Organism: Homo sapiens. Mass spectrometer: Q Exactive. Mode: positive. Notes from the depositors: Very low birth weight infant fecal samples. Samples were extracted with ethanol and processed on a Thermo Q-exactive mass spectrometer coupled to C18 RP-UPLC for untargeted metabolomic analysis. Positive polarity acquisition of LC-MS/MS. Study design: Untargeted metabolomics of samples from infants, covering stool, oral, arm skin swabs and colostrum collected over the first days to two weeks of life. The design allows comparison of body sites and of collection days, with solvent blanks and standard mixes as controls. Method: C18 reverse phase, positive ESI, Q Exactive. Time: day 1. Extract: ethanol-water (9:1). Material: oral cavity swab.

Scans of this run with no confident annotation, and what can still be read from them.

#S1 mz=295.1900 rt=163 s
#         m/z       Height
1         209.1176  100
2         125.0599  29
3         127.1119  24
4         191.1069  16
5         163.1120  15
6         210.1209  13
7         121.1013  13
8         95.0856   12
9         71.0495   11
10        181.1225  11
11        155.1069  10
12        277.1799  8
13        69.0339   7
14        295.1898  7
Likely formula C17H26O4 ([M+H]+, ion C17H27O4+). Confidence 0.87.
Peak formulas, by exact mass: 295.1898 C17H27O4+ (precursor) | 277.1799 C17H25O3+ (loss of H2O) | 209.1176 C12H17O3+ (loss of C5H10O) | 191.1069 C12H15O2+ (loss of C5H12O2) | 181.1225 C11H17O2+ (loss of C6H10O2) | 163.1120 C11H15O+ (loss of C6H12O3) | 155.1069 C9H15O2+ (loss of C8H12O2) | 127.1119 C8H15O+ (loss of C9H12O3) | 125.0599 C7H9O2+ (loss of C10H18O2) | 121.1013 C9H13+ (loss of C8H14O4) | 95.0856 C7H11+ | 71.0495 C4H7O+ | 69.0339 C4H5O+

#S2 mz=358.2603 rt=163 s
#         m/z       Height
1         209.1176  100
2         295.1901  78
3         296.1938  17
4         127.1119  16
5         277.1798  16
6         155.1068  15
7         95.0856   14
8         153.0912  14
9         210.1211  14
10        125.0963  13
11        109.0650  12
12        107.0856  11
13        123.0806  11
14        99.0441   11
Tentative composition C19H36NO5+. Confidence 0.64.
Peak formulas, by exact mass: 295.1901 C17H27O4+ (loss of C2H9NO) | 277.1798 C17H25O3+ (loss of C2H11NO2) | 155.1068 C9H15O2+ | 153.0912 C9H13O2+ | 127.1119 C8H15O+ | 109.0650 C7H9O+ | 107.0856 C8H11+ | 99.0441 C5H7O2+ | 95.0856 C7H11+

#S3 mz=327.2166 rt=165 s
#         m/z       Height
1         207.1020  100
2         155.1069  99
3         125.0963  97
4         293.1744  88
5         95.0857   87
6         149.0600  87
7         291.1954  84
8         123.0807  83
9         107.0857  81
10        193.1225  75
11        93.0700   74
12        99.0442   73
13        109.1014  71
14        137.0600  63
Likely formula C18H30O5 ([M+H]+, ion C18H31O5+). Confidence 0.96.
Peak formulas, by exact mass: 293.1744 C17H25O4+ (loss of CH6O) | 291.1954 C18H27O3+ (loss of 2 H2O) | 193.1225 C12H17O2+ (loss of C6H14O3) | 155.1069 C9H15O2+ (loss of C9H16O3) | 149.0600 C9H9O2+ (loss of C9H22O3) | 137.0600 C8H9O2+ (loss of C10H22O3) | 109.1014 C8H13+ | 107.0857 C8H11+ | 99.0442 C5H7O2+ | 95.0857 C7H11+ | 93.0700 C7H9+

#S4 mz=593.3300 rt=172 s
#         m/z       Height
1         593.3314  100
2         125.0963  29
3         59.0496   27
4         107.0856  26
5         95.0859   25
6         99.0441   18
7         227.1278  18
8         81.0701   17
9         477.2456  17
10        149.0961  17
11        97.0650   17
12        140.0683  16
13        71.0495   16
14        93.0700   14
Tentative composition C30H50NaO10+. Another ion of the same compound would help confirm this. Confidence 0.55.
Peak formulas, by exact mass: 593.3314 C30H50NaO10+ (precursor) | 477.2456 C24H38NaO8+ (loss of C6H12O2) | 227.1278 C12H19O4+ | 149.0961 C10H13O+ | 107.0856 C8H11+ | 99.0441 C5H7O2+ | 97.0650 C6H9O+ | 95.0859 C7H11+ | 93.0700 C7H9+ | 81.0701 C6H9+ | 71.0495 C4H7O+ | 59.0496 C3H7O+

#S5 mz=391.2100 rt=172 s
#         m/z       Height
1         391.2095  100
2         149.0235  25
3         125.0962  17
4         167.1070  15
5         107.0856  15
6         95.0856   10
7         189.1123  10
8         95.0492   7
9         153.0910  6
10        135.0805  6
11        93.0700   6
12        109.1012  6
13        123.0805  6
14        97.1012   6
Tentative composition C20H32NaO6+. This scan alone may not settle the call. Confidence 0.63.
Peak formulas, by exact mass: 391.2095 C20H32NaO6+ (precursor) | 189.1123 C9H17O4+ | 167.1070 C10H15O2+ | 153.0910 C9H13O2+ | 149.0235 C8H5O3+ | 135.0805 C9H11O+ | 109.1012 C8H13+ | 107.0856 C8H11+ | 97.1012 C7H13+ | 95.0856 C7H11+ | 95.0492 C6H7O+ | 93.0700 C7H9+

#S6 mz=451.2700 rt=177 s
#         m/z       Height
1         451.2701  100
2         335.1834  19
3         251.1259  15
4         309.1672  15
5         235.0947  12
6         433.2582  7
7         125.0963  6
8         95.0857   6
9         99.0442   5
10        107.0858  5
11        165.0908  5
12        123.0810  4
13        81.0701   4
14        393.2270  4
Mass differences fit H2O to 433.2582. By mass alone: 107.0858 C8H11+, 95.0857 C7H11+, 81.0701 C6H9+.

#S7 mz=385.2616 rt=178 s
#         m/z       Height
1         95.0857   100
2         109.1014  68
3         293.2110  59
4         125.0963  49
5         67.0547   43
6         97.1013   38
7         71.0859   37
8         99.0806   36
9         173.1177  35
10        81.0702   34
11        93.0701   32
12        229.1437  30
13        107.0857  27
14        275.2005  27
Tentative composition C21H37O6+. Confidence 0.56.
Peak formulas, by exact mass: 293.2110 C18H29O3+ (loss of C3H8O3) | 275.2005 C18H27O2+ (loss of C3H10O4) | 229.1437 C12H21O4+ (loss of C9H16O2) | 173.1177 C9H17O3+ | 109.1014 C8H13+ | 107.0857 C8H11+ | 99.0806 C6H11O+ | 97.1013 C7H13+ | 95.0857 C7H11+ | 93.0701 C7H9+ | 81.0702 C6H9+ | 71.0859 C5H11+ | 67.0547 C5H7+

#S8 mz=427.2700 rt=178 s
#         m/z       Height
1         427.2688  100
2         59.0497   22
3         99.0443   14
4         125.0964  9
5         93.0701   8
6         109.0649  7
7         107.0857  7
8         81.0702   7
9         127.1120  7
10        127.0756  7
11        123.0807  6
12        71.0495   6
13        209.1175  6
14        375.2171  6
Tentative composition C23H39O7+. This scan alone may not settle the call. Confidence 0.58.
Peak formulas, by exact mass: 427.2688 C23H39O7+ (precursor) | 375.2171 C22H31O5+ (loss of CH8O2) | 209.1175 C12H17O3+ | 127.1120 C8H15O+ | 127.0756 C7H11O2+ | 109.0649 C7H9O+ | 107.0857 C8H11+ | 99.0443 C5H7O2+ | 93.0701 C7H9+ | 81.0702 C6H9+ | 71.0495 C4H7O+ | 59.0497 C3H7O+

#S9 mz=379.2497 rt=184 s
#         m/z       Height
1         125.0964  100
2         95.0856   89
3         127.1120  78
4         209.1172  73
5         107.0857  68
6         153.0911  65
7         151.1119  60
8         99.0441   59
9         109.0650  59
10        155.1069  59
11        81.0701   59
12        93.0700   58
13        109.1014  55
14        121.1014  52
Likely formula C22H34O5 ([M+H]+, ion C22H35O5+). Confidence 0.81.
Peak formulas, by exact mass: 209.1172 C12H17O3+ (loss of C10H18O2) | 155.1069 C9H15O2+ | 153.0911 C9H13O2+ | 151.1119 C10H15O+ | 127.1120 C8H15O+ | 121.1014 C9H13+ | 109.1014 C8H13+ | 109.0650 C7H9O+ | 107.0857 C8H11+ | 99.0441 C5H7O2+ | 95.0856 C7H11+ | 93.0700 C7H9+ | 81.0701 C6H9+

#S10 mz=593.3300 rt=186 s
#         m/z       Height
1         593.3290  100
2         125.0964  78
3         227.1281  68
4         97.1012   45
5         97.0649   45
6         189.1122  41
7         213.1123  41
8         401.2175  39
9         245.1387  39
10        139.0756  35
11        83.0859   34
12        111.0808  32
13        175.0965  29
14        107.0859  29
Tentative composition C30H50NaO10+. Another ion of the same compound would help confirm this. Confidence 0.65.
Peak formulas, by exact mass: 593.3290 C30H50NaO10+ (precursor) | 245.1387 C12H21O5+ | 227.1281 C12H19O4+ | 213.1123 C11H17O4+ | 189.1122 C9H17O4+ | 175.0965 C8H15O4+ | 139.0756 C8H11O2+ | 111.0808 C7H11O+ | 107.0859 C8H11+ | 97.1012 C7H13+ | 97.0649 C6H9O+ | 83.0859 C6H11+

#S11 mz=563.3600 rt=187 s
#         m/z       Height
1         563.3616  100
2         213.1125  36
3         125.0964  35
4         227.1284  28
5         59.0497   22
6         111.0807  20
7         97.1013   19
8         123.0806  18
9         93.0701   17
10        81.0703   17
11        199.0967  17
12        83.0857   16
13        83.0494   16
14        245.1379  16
Formula candidates: C32H51O8+ (score 0.23, explains 100%). By mass alone: 97.1013 C7H13+, 93.0701 C7H9+, 83.0857 C6H11+, 81.0703 C6H9+, 59.0497 C3H7O+.

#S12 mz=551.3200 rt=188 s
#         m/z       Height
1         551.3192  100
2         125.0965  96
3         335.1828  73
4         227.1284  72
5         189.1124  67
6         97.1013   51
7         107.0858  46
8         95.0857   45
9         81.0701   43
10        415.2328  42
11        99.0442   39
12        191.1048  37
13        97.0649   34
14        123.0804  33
By mass alone: 107.0858 C8H11+, 97.1013 C7H13+, 95.0857 C7H11+, 81.0701 C6H9+.

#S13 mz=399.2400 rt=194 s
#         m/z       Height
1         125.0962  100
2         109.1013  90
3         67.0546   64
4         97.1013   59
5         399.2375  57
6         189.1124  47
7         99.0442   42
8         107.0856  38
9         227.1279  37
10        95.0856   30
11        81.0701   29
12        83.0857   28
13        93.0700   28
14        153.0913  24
Likely formula C21H34O7 ([M+H]+, ion C21H35O7+). Confidence 0.86.
Peak formulas, by exact mass: 399.2375 C21H35O7+ (precursor) | 227.1279 C12H19O4+ (loss of C9H16O3) | 189.1124 C9H17O4+ | 153.0913 C9H13O2+ | 109.1013 C8H13+ | 107.0856 C8H11+ | 99.0442 C5H7O2+ | 97.1013 C7H13+ | 95.0856 C7H11+ | 93.0700 C7H9+ | 83.0857 C6H11+ | 81.0701 C6H9+ | 67.0546 C5H7+

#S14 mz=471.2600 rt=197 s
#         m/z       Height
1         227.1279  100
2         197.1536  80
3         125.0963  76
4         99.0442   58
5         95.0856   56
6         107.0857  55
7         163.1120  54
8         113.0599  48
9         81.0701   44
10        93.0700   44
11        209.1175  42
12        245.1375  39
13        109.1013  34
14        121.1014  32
Formula candidates: C24H39O9+ (score 0.39, explains 96%). By mass alone: 121.1014 C9H13+, 109.1013 C8H13+, 107.0857 C8H11+, 95.0856 C7H11+, 93.0700 C7H9+, 81.0701 C6H9+.

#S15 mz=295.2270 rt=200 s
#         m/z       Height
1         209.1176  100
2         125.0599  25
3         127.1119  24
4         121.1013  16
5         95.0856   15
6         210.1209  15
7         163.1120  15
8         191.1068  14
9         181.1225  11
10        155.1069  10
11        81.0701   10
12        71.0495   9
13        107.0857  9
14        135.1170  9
Tentative composition C18H31O3+. Confidence 0.80.
Peak formulas, by exact mass: 209.1176 C12H17O3+ (loss of C6H14) | 181.1225 C11H17O2+ (loss of C7H14O) | 163.1120 C11H15O+ (loss of C7H16O2) | 155.1069 C9H15O2+ (loss of C9H16O) | 135.1170 C10H15+ (loss of C8H16O3) | 127.1119 C8H15O+ (loss of C10H16O2) | 125.0599 C7H9O2+ (loss of C11H22O) | 121.1013 C9H13+ (loss of C9H18O3) | 107.0857 C8H11+ (loss of C10H20O3) | 95.0856 C7H11+ | 81.0701 C6H9+ | 71.0495 C4H7O+

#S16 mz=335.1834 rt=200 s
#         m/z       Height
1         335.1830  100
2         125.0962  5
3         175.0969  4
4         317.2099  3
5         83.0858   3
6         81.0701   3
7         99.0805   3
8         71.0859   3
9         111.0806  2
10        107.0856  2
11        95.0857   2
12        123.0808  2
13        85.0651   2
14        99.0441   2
Likely formula C17H28O5 ([M+Na]+, ion C17H28NaO5+). Confidence 0.83.
Peak formulas, by exact mass: 335.1830 C17H28NaO5+ (precursor) | 175.0969 C8H15O4+ (loss of C9H13NaO) | 111.0806 C7H11O+ | 107.0856 C8H11+ | 99.0805 C6H11O+ | 99.0441 C5H7O2+ | 95.0857 C7H11+ | 85.0651 C5H9O+ | 83.0858 C6H11+ | 81.0701 C6H9+ | 71.0859 C5H11+

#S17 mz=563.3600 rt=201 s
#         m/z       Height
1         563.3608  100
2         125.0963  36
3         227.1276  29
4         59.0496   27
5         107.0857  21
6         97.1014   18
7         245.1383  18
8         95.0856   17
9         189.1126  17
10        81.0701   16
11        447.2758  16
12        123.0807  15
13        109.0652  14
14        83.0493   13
Formula candidates: C32H51O8+ (score 0.24, explains 100%). By mass alone: 107.0857 C8H11+, 97.1014 C7H13+, 95.0856 C7H11+, 81.0701 C6H9+, 59.0496 C3H7O+.

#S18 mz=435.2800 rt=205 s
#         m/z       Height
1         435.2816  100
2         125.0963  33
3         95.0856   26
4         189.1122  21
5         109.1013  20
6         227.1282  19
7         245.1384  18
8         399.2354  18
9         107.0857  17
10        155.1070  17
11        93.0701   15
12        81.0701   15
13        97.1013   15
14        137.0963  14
By mass alone: 109.1013 C8H13+, 107.0857 C8H11+, 97.1013 C7H13+, 95.0856 C7H11+, 93.0701 C7H9+, 81.0701 C6H9+.

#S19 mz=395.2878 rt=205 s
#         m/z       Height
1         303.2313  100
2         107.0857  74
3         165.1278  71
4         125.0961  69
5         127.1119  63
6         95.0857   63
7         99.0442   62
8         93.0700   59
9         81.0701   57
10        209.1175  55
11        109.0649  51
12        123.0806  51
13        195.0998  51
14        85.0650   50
Formula candidates: C22H39N2O4+ (score 0.13, explains 95%). By mass alone: 107.0857 C8H11+, 95.0857 C7H11+, 93.0700 C7H9+, 81.0701 C6H9+.

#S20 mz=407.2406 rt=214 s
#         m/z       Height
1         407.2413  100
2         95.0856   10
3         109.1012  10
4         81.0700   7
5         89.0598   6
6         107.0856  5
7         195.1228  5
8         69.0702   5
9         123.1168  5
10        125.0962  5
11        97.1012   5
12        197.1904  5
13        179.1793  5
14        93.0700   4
Tentative composition C21H36NaO6+. Confidence 0.64.
Peak formulas, by exact mass: 407.2413 C21H36NaO6+ (precursor) | 197.1904 C13H25O+ | 195.1228 C8H19O5+ | 179.1793 C13H23+ | 123.1168 C9H15+ | 109.1012 C8H13+ | 107.0856 C8H11+ | 97.1012 C7H13+ | 95.0856 C7H11+ | 93.0700 C7H9+ | 81.0700 C6H9+ | 69.0702 C5H9+

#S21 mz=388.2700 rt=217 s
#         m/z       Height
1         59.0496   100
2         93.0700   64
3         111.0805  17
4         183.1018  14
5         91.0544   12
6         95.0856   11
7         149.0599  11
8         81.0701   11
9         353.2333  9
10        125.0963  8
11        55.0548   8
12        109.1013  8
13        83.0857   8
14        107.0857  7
Likely formula C20H34O6 ([M+NH4]+, ion C20H38NO6+). Confidence 0.88.
Peak formulas, by exact mass: 353.2333 C20H33O5+ (loss of H2O + NH3) | 183.1018 C10H15O3+ | 149.0599 C9H9O2+ | 111.0805 C7H11O+ | 109.1013 C8H13+ | 107.0857 C8H11+ | 95.0856 C7H11+ | 93.0700 C7H9+ | 91.0544 C7H7+ | 83.0857 C6H11+ | 81.0701 C6H9+ | 59.0496 C3H7O+ | 55.0548 C4H7+

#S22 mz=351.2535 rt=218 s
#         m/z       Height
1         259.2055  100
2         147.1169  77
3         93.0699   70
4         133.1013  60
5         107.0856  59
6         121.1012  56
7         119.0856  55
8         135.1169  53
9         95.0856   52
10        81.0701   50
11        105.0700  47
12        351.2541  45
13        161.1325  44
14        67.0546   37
Likely formula C21H34O4 ([M+H]+, ion C21H35O4+). Confidence 0.93.
Peak formulas, by exact mass: 351.2541 C21H35O4+ (precursor) | 259.2055 C18H27O+ (loss of C3H8O3) | 161.1325 C12H17+ (loss of C9H18O4) | 147.1169 C11H15+ | 135.1169 C10H15+ | 133.1013 C10H13+ | 121.1012 C9H13+ | 119.0856 C9H11+ | 107.0856 C8H11+ | 105.0700 C8H9+ | 95.0856 C7H11+ | 93.0699 C7H9+ | 81.0701 C6H9+ | 67.0546 C5H7+

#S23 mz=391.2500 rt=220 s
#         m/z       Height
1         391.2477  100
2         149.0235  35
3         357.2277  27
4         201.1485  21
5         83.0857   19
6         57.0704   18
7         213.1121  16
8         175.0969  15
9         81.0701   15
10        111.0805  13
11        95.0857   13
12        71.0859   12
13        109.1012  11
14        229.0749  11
By mass alone: 109.1012 C8H13+, 95.0857 C7H11+, 83.0857 C6H11+, 81.0701 C6H9+, 71.0859 C5H11+, 57.0704 C4H9+.

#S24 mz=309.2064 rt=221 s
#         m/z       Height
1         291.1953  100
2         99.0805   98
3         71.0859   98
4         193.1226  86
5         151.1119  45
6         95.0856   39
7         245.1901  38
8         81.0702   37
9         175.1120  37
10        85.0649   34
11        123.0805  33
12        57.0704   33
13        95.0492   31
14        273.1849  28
A weak lead: FA 18:4;O2, C18H28O4, [M+H]+. Confidence 0.68.
Peak formulas, by exact mass: 291.1953 C18H27O3+ (loss of H2O) | 273.1849 C18H25O2+ (loss of 2 H2O) | 245.1901 C17H25O+ (loss of CH2O2 + H2O) | 193.1226 C12H17O2+ (loss of C6H12O2) | 175.1120 C12H15O+ (loss of C6H14O3) | 151.1119 C10H15O+ (loss of C8H14O3) | 99.0805 C6H11O+ | 95.0856 C7H11+ | 95.0492 C6H7O+ | 85.0649 C5H9O+ | 81.0702 C6H9+ | 71.0859 C5H11+ | 57.0704 C4H9+

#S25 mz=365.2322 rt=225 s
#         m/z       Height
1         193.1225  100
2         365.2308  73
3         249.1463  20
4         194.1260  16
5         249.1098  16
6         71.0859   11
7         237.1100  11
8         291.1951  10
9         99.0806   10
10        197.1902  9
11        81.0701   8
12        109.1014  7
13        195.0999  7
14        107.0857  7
Tentative composition C21H33O5+. This scan alone may not settle the call. Confidence 0.90.
Peak formulas, by exact mass: 365.2308 C21H33O5+ (precursor) | 291.1951 C18H27O3+ (loss of C3H6O2) | 197.1902 C13H25O+ (loss of C8H8O4) | 193.1225 C12H17O2+ (loss of C9H16O3) | 109.1014 C8H13+ | 107.0857 C8H11+ | 99.0806 C6H11O+ | 81.0701 C6H9+ | 71.0859 C5H11+

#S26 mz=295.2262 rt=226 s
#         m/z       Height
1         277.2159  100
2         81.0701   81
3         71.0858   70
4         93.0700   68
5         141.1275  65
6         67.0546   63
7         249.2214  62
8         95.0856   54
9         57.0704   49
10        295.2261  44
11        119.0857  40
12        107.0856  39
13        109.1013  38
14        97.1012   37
A weak lead: FA 18:3;O, C18H30O3, [M+H]+. Confidence 0.54.
Peak formulas, by exact mass: 295.2261 C18H31O3+ (precursor) | 277.2159 C18H29O2+ (loss of H2O) | 249.2214 C17H29O+ (loss of CH2O2) | 141.1275 C9H17O+ (loss of C9H14O2) | 119.0857 C9H11+ (loss of C9H20O3) | 109.1013 C8H13+ (loss of C10H18O3) | 107.0856 C8H11+ (loss of C10H20O3) | 97.1012 C7H13+ (loss of C11H18O3) | 95.0856 C7H11+ | 93.0700 C7H9+ | 81.0701 C6H9+ | 71.0858 C5H11+ | 67.0546 C5H7+ | 57.0704 C4H9+

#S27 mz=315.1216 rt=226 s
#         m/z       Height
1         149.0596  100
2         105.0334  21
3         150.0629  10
Likely Diethylene glycol dibenzoate, O=C(OCCOCCOC(=O)c1ccccc1)c1ccccc1 (C18H18O5, [M+H]+). Confidence 0.84.
Candidates for C18H18O5 [M+H]+, with the chance of each: 0.84 Diethylene glycol dibenzoate, O=C(OCCOCCOC(=O)c1ccccc1)c1ccccc1 | 0.16 other
Peak formulas, by exact mass: 149.0596 C9H9O2+ (loss of C9H10O3) | 105.0334 C7H5O+ benzoyl

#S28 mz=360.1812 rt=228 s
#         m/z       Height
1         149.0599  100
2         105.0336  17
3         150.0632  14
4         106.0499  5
Tentative composition C20H26NO5+. Confidence 0.53.
Peak formulas, by exact mass: 149.0599 C9H9O2+ | 106.0499 C3H8NO3+ | 105.0336 C7H5O+

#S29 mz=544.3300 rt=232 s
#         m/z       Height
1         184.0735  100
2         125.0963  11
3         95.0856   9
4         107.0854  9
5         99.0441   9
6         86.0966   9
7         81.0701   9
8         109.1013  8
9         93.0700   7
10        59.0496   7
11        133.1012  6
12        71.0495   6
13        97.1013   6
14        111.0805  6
Formula candidates: C28H50NO7S+ (score 0.44, explains 96%). By mass alone: 133.1012 C10H13+, 109.1013 C8H13+, 107.0854 C8H11+, 97.1013 C7H13+, 95.0856 C7H11+, 93.0700 C7H9+, 86.0966 C5H12N+, 81.0701 C6H9+, 59.0496 C3H7O+.
